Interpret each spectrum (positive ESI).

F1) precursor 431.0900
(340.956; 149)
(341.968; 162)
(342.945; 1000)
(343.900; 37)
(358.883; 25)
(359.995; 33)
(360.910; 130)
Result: Likely inorganic or metal-containing ion. This scan alone may not settle the call. Confidence 0.58. Observed at 977 s.

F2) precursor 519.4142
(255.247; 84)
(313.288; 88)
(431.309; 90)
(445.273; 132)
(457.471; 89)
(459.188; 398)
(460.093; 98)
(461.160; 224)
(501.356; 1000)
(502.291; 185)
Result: Ion formula probably C31H55N2O4+. This scan alone may not settle the call. Much of the strong signal is not assigned to this ion. Observed at 1008 s.

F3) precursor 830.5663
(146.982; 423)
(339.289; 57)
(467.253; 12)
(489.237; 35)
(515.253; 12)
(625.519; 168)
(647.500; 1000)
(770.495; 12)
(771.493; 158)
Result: Ion C46H82NNaO8P+, likely [M+Na]+ of C46H82NO8P; structure open. Class: Glycerophospholipids. Confidence 0.78. Observed at 1133 s.
Peaks:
146.982 C2H5NaO4P+
339.289 C21H39O3+
625.519 C41H69O4+
771.493 C43H73NaO8P+ loss of C3H9N

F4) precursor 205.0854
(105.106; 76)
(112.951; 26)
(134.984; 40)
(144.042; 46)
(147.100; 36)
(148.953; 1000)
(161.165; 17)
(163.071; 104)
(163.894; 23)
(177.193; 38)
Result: Composition C12H13O3+; not identified further. This scan alone may not settle the call. Much of the strong signal is not assigned to this ion. Observed at 980 s.

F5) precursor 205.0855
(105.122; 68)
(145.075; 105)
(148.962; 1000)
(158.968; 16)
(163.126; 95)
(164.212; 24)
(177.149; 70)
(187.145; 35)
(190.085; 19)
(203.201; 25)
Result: Ion formula probably C12H13O3+. This scan alone may not settle the call. Much of the strong signal is not assigned to this ion. Observed at 1038 s.

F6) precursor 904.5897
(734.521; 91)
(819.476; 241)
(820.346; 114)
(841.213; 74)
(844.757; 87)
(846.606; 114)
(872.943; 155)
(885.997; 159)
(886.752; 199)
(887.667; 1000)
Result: Ion formula probably C47H87NO13P+. Much of the strong signal is not assigned to this ion. Observed at 1021 s.

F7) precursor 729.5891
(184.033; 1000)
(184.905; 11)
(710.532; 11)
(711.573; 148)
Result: Composition C41H82N2O6P+; not identified further. This scan alone may not settle the call. Observed at 1123 s.

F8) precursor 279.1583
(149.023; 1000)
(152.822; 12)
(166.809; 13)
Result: Ion C16H23O4+, likely [M+H]+ of C16H22O4; structure open. Class: Benzene and substituted derivatives. Confidence 0.78. Observed at 1097 s.
Structure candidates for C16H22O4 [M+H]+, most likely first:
Dibutyl phthalate, CCCCOC(=O)c1ccccc1C(=O)OCCCC, p=0.30
Diisobutyl phthalate, CC(C)COC(=O)c1ccccc1C(=O)OCC(C)C, p=0.05
Octyl hydrogen phthalate, CCCCCCCCOC(=O)c1ccccc1C(=O)O, p=0.04
other, p=0.61
Peaks:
149.023 C8H5O3+

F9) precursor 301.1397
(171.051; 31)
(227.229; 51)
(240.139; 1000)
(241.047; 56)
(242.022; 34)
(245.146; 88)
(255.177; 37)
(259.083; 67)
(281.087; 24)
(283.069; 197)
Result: Ion formula probably C16H22NaO4+. This ion alone may not settle the call. Observed at 966 s.

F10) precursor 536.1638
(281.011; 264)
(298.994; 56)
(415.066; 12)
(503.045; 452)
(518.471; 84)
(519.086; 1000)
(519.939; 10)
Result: Likely siloxane background ion. This scan alone may not settle the call. Confidence 0.93. Observed at 1115 s.

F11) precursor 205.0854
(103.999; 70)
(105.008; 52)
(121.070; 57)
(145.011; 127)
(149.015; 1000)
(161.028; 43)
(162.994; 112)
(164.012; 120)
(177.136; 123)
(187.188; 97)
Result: Ion formula probably C12H13O3+. This scan alone may not settle the call. Much of the strong signal is not assigned to this ion. Observed at 1130 s.

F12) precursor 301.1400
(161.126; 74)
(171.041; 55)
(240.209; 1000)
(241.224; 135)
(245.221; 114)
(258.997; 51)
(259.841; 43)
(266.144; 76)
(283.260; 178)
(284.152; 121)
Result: Composition C16H22NaO4+; not identified further. This ion alone may not settle the call. Observed at 1003 s.

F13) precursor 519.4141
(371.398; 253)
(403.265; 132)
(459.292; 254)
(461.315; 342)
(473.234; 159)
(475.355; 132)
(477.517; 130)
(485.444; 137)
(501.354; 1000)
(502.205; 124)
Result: Ion formula probably C31H55N2O4+. This scan alone may not settle the call. Much of the strong signal is not assigned to this ion. Observed at 964 s.

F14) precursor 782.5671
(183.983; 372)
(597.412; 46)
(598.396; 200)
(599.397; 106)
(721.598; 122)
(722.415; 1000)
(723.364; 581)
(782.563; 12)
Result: Ion formula probably C44H81NO8P+. Much of the strong signal is not assigned to this ion. Observed at 1135 s.

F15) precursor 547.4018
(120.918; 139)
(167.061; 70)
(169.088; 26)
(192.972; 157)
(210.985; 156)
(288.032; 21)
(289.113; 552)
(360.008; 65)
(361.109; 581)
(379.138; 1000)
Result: Ion formula probably C30H59O6S+. This scan alone may not settle the call. Much of the strong signal is not assigned to this ion. Observed at 1010 s.

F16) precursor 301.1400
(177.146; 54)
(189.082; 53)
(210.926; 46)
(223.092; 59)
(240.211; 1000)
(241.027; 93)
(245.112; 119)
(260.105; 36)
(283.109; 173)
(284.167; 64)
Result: Composition C16H22NaO4+; not identified further. This ion alone may not settle the call. Observed at 1069 s.

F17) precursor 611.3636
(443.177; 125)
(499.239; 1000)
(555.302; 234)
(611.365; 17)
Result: Ion formula probably C40H52O3P+. Class: Benzene and substituted derivatives. Confidence 0.66. Observed at 983 s.
Structure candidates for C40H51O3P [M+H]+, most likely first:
CC(C)(C)c1ccc(OP(Oc2ccc(-c3ccccc3)cc2)Oc2ccc(C(C)(C)C)cc2C(C)(C)C)c(C(C)(C)C)c1 (in silico), p=0.10
other, p=0.90
Peaks:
443.177 C28H28O3P+
499.239 C32H36O3P+
555.302 C36H44O3P+ loss of C4H8
611.365 C40H52O3P+ (precursor)

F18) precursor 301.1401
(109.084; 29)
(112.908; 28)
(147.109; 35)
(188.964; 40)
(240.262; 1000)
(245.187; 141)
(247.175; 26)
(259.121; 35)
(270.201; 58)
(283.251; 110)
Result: Composition C16H22NaO4+; not identified further. This ion alone may not settle the call. Observed at 1099 s.

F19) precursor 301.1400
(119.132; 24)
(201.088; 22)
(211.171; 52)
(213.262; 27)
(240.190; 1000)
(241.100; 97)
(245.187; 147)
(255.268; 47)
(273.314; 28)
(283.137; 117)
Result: Composition C16H22NaO4+; not identified further. This ion alone may not settle the call. Observed at 1025 s.

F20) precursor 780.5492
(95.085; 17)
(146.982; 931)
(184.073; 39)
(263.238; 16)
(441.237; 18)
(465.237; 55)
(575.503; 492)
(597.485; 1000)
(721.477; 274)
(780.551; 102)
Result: Ion C42H80NNaO8P+, likely [M+Na]+ of C42H80NO8P; structure open. Class: Glycerophospholipids. Confidence 0.83. Observed at 1144 s.
Peaks:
146.982 C2H5NaO4P+
465.237 C23H39NaO6P+
575.503 C37H67O4+
721.477 C39H71NaO8P+ loss of C3H9N
780.551 C42H80NNaO8P+ (precursor)

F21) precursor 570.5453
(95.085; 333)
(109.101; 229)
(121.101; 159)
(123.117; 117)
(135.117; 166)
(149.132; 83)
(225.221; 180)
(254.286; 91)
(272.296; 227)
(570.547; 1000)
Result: By mass alone: 149.132 C11H17+, 135.117 C10H15+, 123.117 C9H15+, 121.101 C9H13+, 109.101 C8H13+, 95.085 C7H11+. Observed at 944 s.

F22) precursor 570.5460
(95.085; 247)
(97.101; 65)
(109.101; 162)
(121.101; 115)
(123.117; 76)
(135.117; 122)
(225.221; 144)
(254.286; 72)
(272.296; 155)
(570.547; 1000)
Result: By mass alone: 135.117 C10H15+, 123.117 C9H15+, 121.101 C9H13+, 109.101 C8H13+, 97.101 C7H13+, 95.085 C7H11+. Observed at 1017 s.

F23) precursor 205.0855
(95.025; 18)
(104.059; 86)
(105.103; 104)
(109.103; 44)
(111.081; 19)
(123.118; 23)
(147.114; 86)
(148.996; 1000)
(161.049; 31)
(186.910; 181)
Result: Ion formula probably C12H13O3+. This scan alone may not settle the call. Much of the strong signal is not assigned to this ion. Observed at 1079 s.

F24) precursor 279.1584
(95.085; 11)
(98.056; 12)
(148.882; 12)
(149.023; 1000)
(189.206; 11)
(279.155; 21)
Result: Tentatively Dibutyl phthalate, CCCCOC(=O)c1ccccc1C(=O)OCCCC or a related isomer (C16H22O4, [M+H]+). Class: Benzene and substituted derivatives. Confidence 0.52. Observed at 1129 s.
Structure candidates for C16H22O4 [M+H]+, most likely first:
Dibutyl phthalate, CCCCOC(=O)c1ccccc1C(=O)OCCCC, p=0.36
Octyl hydrogen phthalate, CCCCCCCCOC(=O)c1ccccc1C(=O)O, p=0.07
Diisobutyl phthalate, CC(C)COC(=O)c1ccccc1C(=O)OCC(C)C, p=0.07
other, p=0.50
Peaks:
149.023 C8H5O3+

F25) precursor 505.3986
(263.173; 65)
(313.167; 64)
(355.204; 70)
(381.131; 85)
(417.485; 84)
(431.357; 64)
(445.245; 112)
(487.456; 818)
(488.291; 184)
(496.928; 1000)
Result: Ion formula probably C30H53N2O4+. This scan alone may not settle the call. Much of the strong signal is not assigned to this ion. Observed at 960 s.

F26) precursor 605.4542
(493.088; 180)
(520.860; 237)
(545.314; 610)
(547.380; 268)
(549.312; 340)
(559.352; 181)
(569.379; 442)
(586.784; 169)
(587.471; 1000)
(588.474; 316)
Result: Ion formula probably C40H61O4+. This scan alone may not settle the call. Much of the strong signal is not assigned to this ion. Observed at 1006 s.

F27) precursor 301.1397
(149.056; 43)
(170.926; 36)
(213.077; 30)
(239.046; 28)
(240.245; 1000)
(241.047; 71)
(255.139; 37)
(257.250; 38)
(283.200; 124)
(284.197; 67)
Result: Composition C16H22NaO4+; not identified further. This ion alone may not settle the call. Observed at 1127 s.

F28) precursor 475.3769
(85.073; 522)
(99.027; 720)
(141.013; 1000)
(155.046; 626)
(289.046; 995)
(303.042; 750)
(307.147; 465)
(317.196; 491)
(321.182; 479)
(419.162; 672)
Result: Ion formula probably C30H51O4+. This scan alone may not settle the call. Much of the strong signal is not assigned to this ion. Observed at 1027 s.

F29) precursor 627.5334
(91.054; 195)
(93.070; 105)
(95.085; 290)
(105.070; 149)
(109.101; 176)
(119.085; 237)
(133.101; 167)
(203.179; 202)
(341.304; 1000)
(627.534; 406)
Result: Ion formula probably C41H71O4+. Observed at 1016 s.
Peaks:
91.054 C7H7+
93.070 C7H9+
95.085 C7H11+
105.070 C8H9+
109.101 C8H13+
119.085 C9H11+
133.101 C10H13+
203.179 C15H23+
341.304 C21H41O3+
627.534 C41H71O4+ (precursor)

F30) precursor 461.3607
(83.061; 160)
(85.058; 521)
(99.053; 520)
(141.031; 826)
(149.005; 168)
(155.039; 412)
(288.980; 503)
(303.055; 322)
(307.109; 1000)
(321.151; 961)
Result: Ion formula probably C29H49O4+. This scan alone may not settle the call. Much of the strong signal is not assigned to this ion. Observed at 945 s.

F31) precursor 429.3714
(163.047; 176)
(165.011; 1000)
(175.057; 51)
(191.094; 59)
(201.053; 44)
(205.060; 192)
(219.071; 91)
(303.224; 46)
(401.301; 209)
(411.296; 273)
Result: Composition C29H49O2+; not identified further. This scan alone may not settle the call. Much of the strong signal is not assigned to this ion. Observed at 948 s.

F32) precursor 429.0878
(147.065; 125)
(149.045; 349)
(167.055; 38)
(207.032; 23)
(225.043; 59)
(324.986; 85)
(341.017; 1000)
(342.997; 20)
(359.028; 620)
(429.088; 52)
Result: Likely siloxane background ion. Confidence 0.95. Observed at 972 s.

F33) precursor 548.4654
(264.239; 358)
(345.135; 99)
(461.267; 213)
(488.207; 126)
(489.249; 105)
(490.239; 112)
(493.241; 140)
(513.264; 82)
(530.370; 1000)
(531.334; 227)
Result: Composition C34H62NO4+; not identified further. This scan alone may not settle the call. Much of the strong signal is not assigned to this ion. Observed at 970 s.

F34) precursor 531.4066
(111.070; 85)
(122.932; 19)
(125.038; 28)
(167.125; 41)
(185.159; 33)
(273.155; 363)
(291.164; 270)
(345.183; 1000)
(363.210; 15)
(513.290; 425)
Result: Ion formula probably C30H59O5S+. This scan alone may not settle the call. Much of the strong signal is not assigned to this ion. Observed at 1000 s.

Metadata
MS platform: LTQ Velos ETD
Run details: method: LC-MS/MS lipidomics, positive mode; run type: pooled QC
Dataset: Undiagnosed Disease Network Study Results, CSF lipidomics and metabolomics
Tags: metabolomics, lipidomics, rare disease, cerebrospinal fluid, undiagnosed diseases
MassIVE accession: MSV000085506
